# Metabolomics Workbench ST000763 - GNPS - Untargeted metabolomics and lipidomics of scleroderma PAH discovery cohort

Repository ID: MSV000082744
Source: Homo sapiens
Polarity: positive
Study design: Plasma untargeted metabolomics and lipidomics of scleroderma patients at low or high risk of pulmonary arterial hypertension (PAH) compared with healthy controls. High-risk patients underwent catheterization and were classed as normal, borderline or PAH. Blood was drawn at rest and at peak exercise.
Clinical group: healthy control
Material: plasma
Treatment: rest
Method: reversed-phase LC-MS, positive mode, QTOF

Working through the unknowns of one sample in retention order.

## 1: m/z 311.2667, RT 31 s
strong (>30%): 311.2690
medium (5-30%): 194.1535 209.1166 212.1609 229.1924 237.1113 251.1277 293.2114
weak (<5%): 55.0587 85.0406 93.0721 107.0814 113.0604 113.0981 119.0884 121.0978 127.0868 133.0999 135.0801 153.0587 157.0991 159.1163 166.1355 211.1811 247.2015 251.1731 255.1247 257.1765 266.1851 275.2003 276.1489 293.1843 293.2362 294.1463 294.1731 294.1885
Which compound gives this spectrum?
Fragments with one fitting formula: 107.0814 C3H11N2O2+, 85.0406 C3H5N2O+.

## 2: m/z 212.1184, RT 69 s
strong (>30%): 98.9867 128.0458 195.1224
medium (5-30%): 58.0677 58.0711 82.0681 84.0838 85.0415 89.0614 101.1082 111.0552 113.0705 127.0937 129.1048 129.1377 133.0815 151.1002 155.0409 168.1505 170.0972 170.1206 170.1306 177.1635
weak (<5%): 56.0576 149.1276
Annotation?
Fragments with one fitting formula: 170.0972 C12H12N+, 101.1082 C5H13N2+.

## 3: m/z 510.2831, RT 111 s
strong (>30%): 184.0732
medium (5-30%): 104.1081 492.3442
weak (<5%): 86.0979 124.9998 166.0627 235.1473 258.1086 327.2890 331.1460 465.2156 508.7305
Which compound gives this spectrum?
Ranked ion formulas (unconfirmed): C23H45NO9P+ 0.23.

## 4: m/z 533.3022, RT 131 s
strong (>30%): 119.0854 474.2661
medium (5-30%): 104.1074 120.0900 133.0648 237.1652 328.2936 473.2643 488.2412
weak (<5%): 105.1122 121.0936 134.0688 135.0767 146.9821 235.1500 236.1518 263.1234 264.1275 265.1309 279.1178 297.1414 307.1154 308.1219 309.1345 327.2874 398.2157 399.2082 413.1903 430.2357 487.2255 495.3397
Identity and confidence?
Fragments with one fitting formula: 119.0854 C9H11+, 104.1074 C5H14NO+.

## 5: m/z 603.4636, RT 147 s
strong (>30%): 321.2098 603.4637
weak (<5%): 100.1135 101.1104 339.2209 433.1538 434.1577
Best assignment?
Ranked ion formulas (unconfirmed): C34H67O6S+ 0.10.

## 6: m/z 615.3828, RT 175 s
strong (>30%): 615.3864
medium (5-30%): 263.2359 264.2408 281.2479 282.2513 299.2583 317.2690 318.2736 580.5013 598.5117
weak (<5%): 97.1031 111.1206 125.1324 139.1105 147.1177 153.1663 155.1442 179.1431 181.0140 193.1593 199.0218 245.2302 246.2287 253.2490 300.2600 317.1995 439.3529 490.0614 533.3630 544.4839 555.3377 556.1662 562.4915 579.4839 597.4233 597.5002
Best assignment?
Composition C34H56NaO8+; not identified further. This ion alone may not settle the call.

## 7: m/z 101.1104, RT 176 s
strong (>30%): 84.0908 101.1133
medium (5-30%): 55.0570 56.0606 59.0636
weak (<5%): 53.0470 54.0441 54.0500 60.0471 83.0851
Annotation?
Mass differences fit C3H6 to 59.0636.

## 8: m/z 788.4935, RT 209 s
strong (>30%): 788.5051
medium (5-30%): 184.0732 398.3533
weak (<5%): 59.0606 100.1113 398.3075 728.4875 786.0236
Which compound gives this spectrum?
Fragments with one fitting formula: 100.1113 C6H14N+, 59.0606 C2H7N2+.
